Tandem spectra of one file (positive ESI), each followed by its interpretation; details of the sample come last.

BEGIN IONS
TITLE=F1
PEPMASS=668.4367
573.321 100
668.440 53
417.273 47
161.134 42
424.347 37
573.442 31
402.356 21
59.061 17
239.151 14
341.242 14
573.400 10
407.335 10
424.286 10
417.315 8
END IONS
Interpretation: Low-mass fragments fit 161.134 C12H17+, 59.061 C2H7N2+. No formula scored well. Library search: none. RT = 185 s

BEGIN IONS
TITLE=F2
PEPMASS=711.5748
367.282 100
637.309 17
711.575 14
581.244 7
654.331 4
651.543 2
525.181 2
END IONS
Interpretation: Probably MG 17:0, C20H40O4, as [2M+Na]+. This ion alone may not settle the call. RT = 187 s.
Annotated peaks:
  m/z 367.282 C20H40NaO4+
  m/z 711.575 precursor

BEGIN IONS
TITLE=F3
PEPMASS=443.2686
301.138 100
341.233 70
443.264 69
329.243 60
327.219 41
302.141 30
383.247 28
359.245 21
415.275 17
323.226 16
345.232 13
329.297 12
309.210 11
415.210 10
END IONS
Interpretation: Neutral losses: CO to 415.275, C2H4O2 to 383.247. No formula scored well. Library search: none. RT = 189 s

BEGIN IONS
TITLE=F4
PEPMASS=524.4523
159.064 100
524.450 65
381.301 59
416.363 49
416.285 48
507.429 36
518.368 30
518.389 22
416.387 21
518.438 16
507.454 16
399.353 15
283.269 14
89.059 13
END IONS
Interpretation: Low-mass fragments fit 89.059 C4H9O2+. No formula scored well. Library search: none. RT = 208 s

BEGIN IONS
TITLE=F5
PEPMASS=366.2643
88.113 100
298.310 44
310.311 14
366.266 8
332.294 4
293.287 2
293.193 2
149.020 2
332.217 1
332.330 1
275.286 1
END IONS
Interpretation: Tentative composition C21H36NO4+. RT = 214 s.
Annotated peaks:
  m/z 88.113 C5H14N+
  m/z 366.266 precursor

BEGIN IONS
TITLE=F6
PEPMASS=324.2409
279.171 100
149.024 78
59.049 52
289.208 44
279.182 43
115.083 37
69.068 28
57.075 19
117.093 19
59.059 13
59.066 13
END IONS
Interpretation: Neutral losses: C2H7N to 279.182. Low-mass fragments fit 59.059 C2H7N2+, 59.049 C3H7O+. No formula scored well. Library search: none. RT = 218 s

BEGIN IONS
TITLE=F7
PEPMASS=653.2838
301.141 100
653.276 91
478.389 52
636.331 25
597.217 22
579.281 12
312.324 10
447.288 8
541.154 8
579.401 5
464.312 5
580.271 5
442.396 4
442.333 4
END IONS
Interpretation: Neutral losses: C4H8 to 597.217, C2H2O3 to 579.281. No formula scored well. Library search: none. RT = 222 s

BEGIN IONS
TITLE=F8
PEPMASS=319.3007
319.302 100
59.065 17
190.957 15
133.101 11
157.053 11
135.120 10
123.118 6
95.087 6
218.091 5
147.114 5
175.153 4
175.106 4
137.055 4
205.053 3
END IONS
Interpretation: Tentative composition C22H39O+. This ion alone may not settle the call. RT = 229 s

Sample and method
Species: Mus musculus
Time: 1 year old
Genotype: wild type
Material: retinal tissue
Study: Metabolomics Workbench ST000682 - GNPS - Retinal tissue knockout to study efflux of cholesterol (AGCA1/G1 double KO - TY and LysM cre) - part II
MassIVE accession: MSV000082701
